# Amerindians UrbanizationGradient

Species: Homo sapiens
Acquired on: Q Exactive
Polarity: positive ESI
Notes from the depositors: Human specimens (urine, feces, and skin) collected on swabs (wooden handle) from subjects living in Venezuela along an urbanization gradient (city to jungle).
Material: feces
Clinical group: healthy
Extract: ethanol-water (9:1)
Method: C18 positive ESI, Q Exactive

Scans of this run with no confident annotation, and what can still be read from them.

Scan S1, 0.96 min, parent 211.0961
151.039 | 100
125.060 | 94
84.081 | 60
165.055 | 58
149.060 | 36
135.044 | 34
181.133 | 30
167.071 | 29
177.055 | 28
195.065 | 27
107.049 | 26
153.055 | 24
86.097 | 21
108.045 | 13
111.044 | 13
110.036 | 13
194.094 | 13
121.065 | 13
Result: Neutral losses: C2H6O to 165.055.

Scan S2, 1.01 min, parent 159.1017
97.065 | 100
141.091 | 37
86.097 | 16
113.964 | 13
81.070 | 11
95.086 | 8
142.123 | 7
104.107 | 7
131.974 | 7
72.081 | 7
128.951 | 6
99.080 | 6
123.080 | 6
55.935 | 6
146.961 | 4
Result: Neutral losses: H2O to 141.091. Small ions: 95.086 C7H11+, 86.097 C5H12N+, 81.070 C6H9+.

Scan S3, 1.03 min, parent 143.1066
71.049 | 100 "C4H7O+ (loss of C4H8O)"
84.960 | 75
107.085 | 55 "C8H11+ (loss of 2 H2O)"
85.065 | 55 "C5H9O+ (loss of C3H6O)"
125.096 | 40 "C8H13O+ (loss of H2O)"
97.101 | 27 "C7H13+ (loss of CH2O2)"
102.970 | 19
55.055 | 19 "C4H7+ (loss of C4H8O2)"
143.107 | 16 "C8H15O2+ (precursor)"
83.086 | 15 "C6H11+ (loss of C2H4O2)"
73.065 | 14 "C4H9O+ (loss of C4H6O)"
79.018 | 14
57.070 | 12 "C4H9+ (loss of C4H6O2)"
83.049 | 10 "C5H7O+ (loss of C3H8O)"
120.981 | 9
69.034 | 9 "C4H5O+ (loss of C4H10O)"
88.023 | 9
98.068 | 8
Result: Likely formula C8H14O2 ([M+H]+, ion C8H15O2+).

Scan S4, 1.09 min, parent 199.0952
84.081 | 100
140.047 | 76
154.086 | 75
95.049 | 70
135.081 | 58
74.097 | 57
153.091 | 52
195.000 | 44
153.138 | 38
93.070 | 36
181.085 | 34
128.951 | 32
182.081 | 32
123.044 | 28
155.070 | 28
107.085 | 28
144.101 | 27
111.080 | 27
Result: Neutral losses: H2O to 181.085, CH2O2 to 153.091, CH2O2 + H2O to 135.081. Small ions: 107.085 C8H11+, 93.070 C7H9+.

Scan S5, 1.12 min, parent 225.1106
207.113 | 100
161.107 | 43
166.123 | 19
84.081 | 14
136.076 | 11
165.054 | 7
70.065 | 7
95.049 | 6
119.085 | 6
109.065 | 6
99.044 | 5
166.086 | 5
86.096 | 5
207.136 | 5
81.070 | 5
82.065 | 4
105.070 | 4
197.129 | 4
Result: Small ions: 161.107 C10H13N2+, 119.085 C9H11+, 84.081 C5H10N+, 70.065 C4H8N+.

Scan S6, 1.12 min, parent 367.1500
188.071 | 100 "C11H10NO2+"
230.082 | 68 "C13H12NO3+"
144.081 | 48 "C10H10N+"
367.150 | 44 "C17H23N2O7+ (precursor)"
84.081 | 44 "C5H10N+"
229.097 | 43 "C13H13N2O2+"
247.108 | 33 "C13H15N2O3+"
156.081 | 30 "C11H10N+"
202.086 | 27 "C12H12NO2+"
184.076 | 25 "C12H10NO+"
332.112 | 23 "C17H18NO6+ (loss of H2O + NH3)"
86.097 | 23 "C5H12N+"
146.060 | 22 "C9H8NO+"
258.113 | 22 "C15H16NO3+"
116.071 | 21 "C5H10NO2+"
170.060 | 21 "C11H8NO+"
205.097 | 18 "C11H13N2O2+"
130.087 | 17 "C6H12NO2+"
Result: Tentatively Tryptophan 2-C-mannoside, NC(Cc1c(C2OC(CO)C(O)C(O)C2O)[nH]c2ccccc12)C(=O)O (C17H22N2O7, [M+H]+).
Chance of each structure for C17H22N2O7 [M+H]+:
- Tryptophan 2-C-mannoside, NC(Cc1c(C2OC(CO)C(O)C(O)C2O)[nH]c2ccccc12)C(=O)O 0.52
- 1-beta-D-Glucopyranosyl-L-tryptophan, NC(Cc1cn(C2OC(CO)C(O)C(O)C2O)c2ccccc12)C(=O)O 0.12
- O=C(O)C1Cc2c([nH]c3ccccc23)C(C(O)C(O)C(O)C(O)CO)N1 0.07
- NC(Cc1c[nH]c2ccccc12)C(=O)OC1C(O)OC(CO)C(O)C1O 0.03
- not listed 0.26

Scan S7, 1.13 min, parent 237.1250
166.086 | 100 "C9H12NO2+ (loss of C3H5NO)"
120.081 | 86 "C8H10N+"
142.050 | 60 "C6H8NO3+ (loss of C6H9N)"
192.065 | 26 "C10H10NO3+ (loss of C2H7N)"
114.055 | 25 "C5H8NO2+"
115.039 | 25 "C5H7O3+"
84.081 | 22 "C5H10N+"
123.044 | 20 "C7H7O2+"
237.126 | 18 "C12H17N2O3+ (precursor)"
111.044 | 11 "C6H7O2+"
148.112 | 10 "C10H14N+ (loss of C2H3NO3)"
164.070 | 10 "C9H10NO2+ (loss of C3H7NO)"
84.044 | 10 "C4H6NO+"
70.065 | 8 "C4H8N+"
86.097 | 8 "C5H12N+"
175.123 | 7 "C11H15N2+ (loss of CH2O3)"
149.060 | 7 "C9H9O2+ (loss of C3H8N2O)"
72.081 | 7 "C4H10N+"
Result: Likely formula C12H16N2O3 ([M+H]+, ion C12H17N2O3+).
Chance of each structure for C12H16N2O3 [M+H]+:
- Ala-phe, CC(N)C(=O)NC(Cc1ccccc1)C(=O)O 0.10
- not listed 0.90

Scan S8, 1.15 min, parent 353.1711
84.081 | 100 "C5H10N+"
130.086 | 66 "C6H12NO2+"
353.171 | 55 "C17H25N2O6+ (precursor)"
86.097 | 24 "C5H12N+"
227.139 | 23 "C11H19N2O3+"
70.066 | 22 "C4H8N+"
120.081 | 18 "C8H10N+"
116.071 | 17 "C5H10NO2+"
72.081 | 16 "C4H10N+"
81.034 | 13 "C5H5O+"
128.071 | 11 "C6H10NO2+"
127.039 | 11 "C6H7O3+"
144.102 | 11 "C7H14NO2+"
136.076 | 9 "C8H10NO+"
98.096 | 9 "C6H12N+"
225.102 | 8 "C14H13N2O+"
335.160 | 8 "C17H23N2O5+ (loss of H2O)"
100.075 | 7 "C5H10NO+"
Result: Likely formula C17H24N2O6 ([M+H]+, ion C17H25N2O6+). This scan alone may not settle the call.
Chance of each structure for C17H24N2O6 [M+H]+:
- CC(=O)NC(CCCCNC(Cc1ccc(O)cc1)C(=O)O)C(=O)O 0.21
- not listed 0.79

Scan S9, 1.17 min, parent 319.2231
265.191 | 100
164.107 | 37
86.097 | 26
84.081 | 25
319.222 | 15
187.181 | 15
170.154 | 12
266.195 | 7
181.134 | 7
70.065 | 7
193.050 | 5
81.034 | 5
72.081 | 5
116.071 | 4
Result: Neutral losses: 3 H2O to 265.191, C5H8O4 to 187.181. Tentative formulas, best first: C15H31N2O5+ (89% of fragment height). The first would be C15H30N2O5 as [M+H]+. Assuming C15H31N2O5+: fragment formulas: 265.191 C15H25N2O2+, 187.181 C10H23N2O+, 170.154 C10H20NO+, 164.107 C10H14NO+, 116.071 C5H10NO2+, 86.097 C5H12N+, 84.081 C5H10N+, 81.034 C5H5O+, 72.081 C4H10N+, 70.065 C4H8N+.

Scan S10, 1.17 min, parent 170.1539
86.097 | 100 "C5H12N+ (loss of C5H8O)"
170.154 | 72 "C10H20NO+ (precursor)"
125.060 | 58
69.070 | 39 "C5H9+"
55.055 | 34 "C4H7+"
85.065 | 33 "C5H9O+ (loss of C5H11N)"
89.071 | 29
97.101 | 28 "C7H13+ (loss of C3H7NO)"
124.076 | 27
107.085 | 27 "C8H11+ (loss of C2H9NO)"
109.065 | 26
57.070 | 25 "C4H9+"
83.086 | 23 "C6H11+ (loss of C4H9NO)"
81.070 | 23 "C6H9+ (loss of C4H11NO)"
123.080 | 22
84.081 | 22 "C5H10N+ (loss of C5H10O)"
88.953 | 21
111.044 | 21
Result: Likely formula C10H19NO ([M+H]+, ion C10H20NO+).

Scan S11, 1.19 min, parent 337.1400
84.081 | 100 "C5H10N+"
188.070 | 43 "C11H10NO2+"
86.097 | 39 "C5H12N+"
130.086 | 36 "C6H12NO2+"
208.133 | 30 "C12H18NO2+"
230.081 | 27 "C13H12NO3+"
72.081 | 27 "C4H10N+"
146.060 | 27 "C9H8NO+"
70.065 | 26 "C4H8N+"
116.070 | 25 "C5H10NO2+"
229.098 | 24 "C13H13N2O2+"
100.076 | 23 "C5H10NO+"
337.137 | 23 "C16H21N2O6+ (precursor)"
120.081 | 21 "C8H10N+"
302.102 | 18 "C16H16NO5+ (loss of H2O + NH3)"
144.081 | 17 "C10H10N+"
156.080 | 17 "C11H10N+"
247.108 | 15 "C13H15N2O3+ (loss of C3H6O3)"
Result: Likely formula C16H20N2O6 ([M+H]+, ion C16H21N2O6+).
Chance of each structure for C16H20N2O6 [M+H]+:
- NC(Cc1cn(C2OC(CO)C(O)C2O)c2ccccc12)C(=O)O (in silico) 0.13
- NC(Cc1cn(C2OCC(O)C(O)C2O)c2ccccc12)C(=O)O 0.06
- NC(Cc1c(C2OCC(O)C(O)C2O)[nH]c2ccccc12)C(=O)O 0.05
- not listed 0.76

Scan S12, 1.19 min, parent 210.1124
210.112 | 100 "C11H16NO3+ (precursor)"
96.044 | 64 "C5H6NO+"
187.008 | 38
62.060 | 34 "C2H8NO+"
107.049 | 33 "C7H7O+"
84.081 | 16 "C5H10N+"
71.049 | 12 "C4H7O+"
163.028 | 12
140.035 | 12 "C6H6NO3+ (loss of C5H10)"
87.044 | 9 "C4H7O2+"
69.070 | 9 "C5H9+"
192.101 | 9 "C11H14NO2+ (loss of H2O)"
75.026 | 8
121.065 | 8 "C8H9O+ (loss of C3H7NO2)"
163.058 | 8
70.066 | 8 "C4H8N+"
148.112 | 7 "C10H14N+ (loss of CH2O3)"
86.097 | 7 "C5H12N+"
Result: Likely formula C11H15NO3 ([M+H]+, ion C11H16NO3+).

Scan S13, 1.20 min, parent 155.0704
113.964 | 100
81.070 | 98 "C6H9+ (loss of C2H2O3)"
111.044 | 87 "C6H7O2+ (loss of C2H4O)"
109.065 | 72 "C7H9O+ (loss of CH2O2)"
67.055 | 54 "C5H7+ (loss of C3H4O3)"
72.937 | 54
131.974 | 53
95.086 | 48
155.070 | 45 "C8H11O3+ (precursor)"
97.065 | 40 "C6H9O+ (loss of C2H2O2)"
95.049 | 36 "C6H7O+ (loss of C2H4O2)"
137.060 | 36 "C8H9O2+ (loss of H2O)"
109.101 | 31
99.044 | 27 "C5H7O2+ (loss of C3H4O)"
90.948 | 24
127.075 | 24 "C7H11O2+ (loss of CO)"
83.049 | 22 "C5H7O+ (loss of C3H4O2)"
93.070 | 19 "C7H9+ (loss of CH2O3)"
Result: Ion formula C8H11O3+; adduct and structure open.

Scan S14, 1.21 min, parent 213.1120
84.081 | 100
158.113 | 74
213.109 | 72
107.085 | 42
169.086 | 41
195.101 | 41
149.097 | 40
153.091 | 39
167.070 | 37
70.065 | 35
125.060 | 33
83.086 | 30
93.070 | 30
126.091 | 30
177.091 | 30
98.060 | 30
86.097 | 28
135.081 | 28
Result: Neutral losses: H2O to 195.101, C2H6O to 167.070, C2H4O2 to 153.091, CH2O2 + H2O to 149.097. Small ions: 107.085 C8H11+, 93.070 C7H9+, 84.081 C5H10N+, 83.086 C6H11+, 70.065 C4H8N+.

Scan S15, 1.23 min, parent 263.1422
86.097 | 100 "C5H12N+"
70.065 | 31 "C4H8N+"
263.139 | 25
188.071 | 19
84.081 | 18 "C5H10N+"
150.058 | 13 "C5H12NO2S+"
245.092 | 11
146.060 | 10
202.087 | 8
116.071 | 8 "C5H10NO2+"
144.081 | 7 "C10H10N+"
81.034 | 6 "C5H5O+"
159.093 | 6 "C10H11N2+"
118.050 | 5 "C4H8NO3+"
246.097 | 4
69.070 | 4 "C5H9+"
132.081 | 4 "C9H10N+"
160.076 | 4
Result: Likely Leu-met, CSCCC(NC(=O)C(N)CC(C)C)C(=O)O or a close isomer (C11H22N2O3S, [M+H]+).
Chance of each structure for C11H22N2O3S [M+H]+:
- Leu-met, CSCCC(NC(=O)C(N)CC(C)C)C(=O)O 0.27
- H-Ile-Met-OH, CCC(C)C(N)C(=O)NC(CCSC)C(=O)O 0.06
- not listed 0.67

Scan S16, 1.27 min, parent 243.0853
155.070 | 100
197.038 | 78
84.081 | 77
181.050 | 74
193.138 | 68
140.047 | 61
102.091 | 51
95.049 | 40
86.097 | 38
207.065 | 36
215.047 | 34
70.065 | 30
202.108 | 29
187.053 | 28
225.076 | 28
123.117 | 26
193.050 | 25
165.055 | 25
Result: Neutral losses: 2 H2O to 207.065. Small ions: 84.081 C5H10N+, 70.065 C4H8N+.

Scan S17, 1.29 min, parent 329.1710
175.123 | 100 "C11H15N2+"
84.081 | 63 "C5H10N+"
148.112 | 62 "C10H14N+"
144.081 | 32 "C10H10N+"
86.097 | 31 "C5H12N+"
116.071 | 23 "C5H10NO2+"
70.065 | 23 "C4H8N+"
237.124 | 16 "C12H17N2O3+ (loss of C3H8O3)"
158.096 | 12 "C11H12N+"
94.065 | 10 "C6H8N+"
72.081 | 9 "C4H10N+"
130.086 | 9 "C6H12NO2+"
110.071 | 8
219.113 | 8 "C12H15N2O2+"
145.084 | 8
117.055 | 7 "C5H9O3+"
311.159 | 7 "C15H23N2O5+ (loss of H2O)"
176.107 | 7 "C11H14NO+"
Result: Likely formula C15H24N2O6 ([M+H]+, ion C15H25N2O6+).
Chance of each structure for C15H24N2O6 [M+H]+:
- NC(CCCCn1c(C=O)ccc1CO)C(=O)OCC(O)CO (in silico) 0.15
- not listed 0.85

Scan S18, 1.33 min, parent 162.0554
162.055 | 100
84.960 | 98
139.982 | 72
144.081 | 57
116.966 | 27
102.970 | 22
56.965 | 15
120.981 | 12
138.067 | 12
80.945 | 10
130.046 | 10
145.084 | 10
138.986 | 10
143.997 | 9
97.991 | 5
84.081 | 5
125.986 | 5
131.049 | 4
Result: Best ion formula, uncertain: C9H8NO2+. This scan alone may not settle the call. Much of the strong signal is not assigned to this ion.

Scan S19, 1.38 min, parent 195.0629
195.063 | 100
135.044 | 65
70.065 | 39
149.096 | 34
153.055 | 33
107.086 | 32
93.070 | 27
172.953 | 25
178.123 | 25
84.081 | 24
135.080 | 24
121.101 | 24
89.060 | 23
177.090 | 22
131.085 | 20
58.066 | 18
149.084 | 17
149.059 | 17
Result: Small ions: 93.070 C7H9+, 89.060 C4H9O2+, 58.066 C3H8N+.

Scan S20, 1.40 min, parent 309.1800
84.081 | 100 "C5H10N+"
309.180 | 69 "C16H25N2O4+ (precursor)"
70.065 | 41 "C4H8N+"
86.097 | 38 "C5H12N+"
130.086 | 36 "C6H12NO2+"
116.071 | 29 "C5H10NO2+"
245.128 | 24 "C14H17N2O2+ (loss of C2H8O2)"
253.154 | 21 "C13H21N2O3+ (loss of C3H4O)"
72.081 | 14 "C4H10N+"
129.103 | 10 "C6H13N2O+"
120.081 | 9 "C8H10N+"
127.039 | 8 "C6H7O3+"
71.049 | 8 "C4H7O+"
263.139 | 8 "C14H19N2O3+ (loss of C2H6O)"
81.034 | 7 "C5H5O+"
111.044 | 7 "C6H7O2+"
110.060 | 6 "C6H8NO+"
69.070 | 6 "C5H9+"
Result: Best ion formula, uncertain: C16H25N2O4+. This scan alone may not settle the call.

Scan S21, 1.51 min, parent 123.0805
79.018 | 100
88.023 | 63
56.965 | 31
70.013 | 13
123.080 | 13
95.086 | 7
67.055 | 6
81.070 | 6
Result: Likely formula C8H10O ([M+H]+, ion C8H11O+).

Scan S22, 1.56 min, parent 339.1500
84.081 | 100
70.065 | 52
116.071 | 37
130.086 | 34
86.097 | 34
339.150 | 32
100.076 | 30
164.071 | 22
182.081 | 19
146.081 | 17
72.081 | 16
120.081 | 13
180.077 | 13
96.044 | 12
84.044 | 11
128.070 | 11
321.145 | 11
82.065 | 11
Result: Small ions: 146.081 C6H12NO3+, 120.081 C8H10N+, 116.071 C5H10NO2+, 86.097 C5H12N+, 84.081 C5H10N+, 84.044 C4H6NO+, 82.065 C5H8N+, 72.081 C4H10N+, 70.065 C4H8N+.

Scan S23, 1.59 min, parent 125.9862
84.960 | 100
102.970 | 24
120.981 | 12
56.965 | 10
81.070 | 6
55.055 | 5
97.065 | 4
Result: Likely calcium adduct ion: CaC3H4NO2+.

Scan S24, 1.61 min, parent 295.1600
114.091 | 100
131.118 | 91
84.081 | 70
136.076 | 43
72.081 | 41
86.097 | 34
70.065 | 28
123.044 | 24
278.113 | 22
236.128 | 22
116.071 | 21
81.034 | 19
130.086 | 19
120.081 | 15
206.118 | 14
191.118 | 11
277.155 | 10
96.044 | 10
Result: Small ions: 120.081 C8H10N+, 116.071 C5H10NO2+, 86.097 C5H12N+, 84.081 C5H10N+, 72.081 C4H10N+, 70.065 C4H8N+.

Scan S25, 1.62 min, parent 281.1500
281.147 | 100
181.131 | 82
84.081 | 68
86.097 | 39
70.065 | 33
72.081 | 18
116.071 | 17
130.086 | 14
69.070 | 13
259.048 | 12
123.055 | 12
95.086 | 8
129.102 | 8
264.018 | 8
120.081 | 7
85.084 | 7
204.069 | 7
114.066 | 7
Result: Small ions: 120.081 C8H10N+, 116.071 C5H10NO2+, 95.086 C7H11+, 86.097 C5H12N+, 84.081 C5H10N+, 72.081 C4H10N+, 70.065 C4H8N+, 69.070 C5H9+.
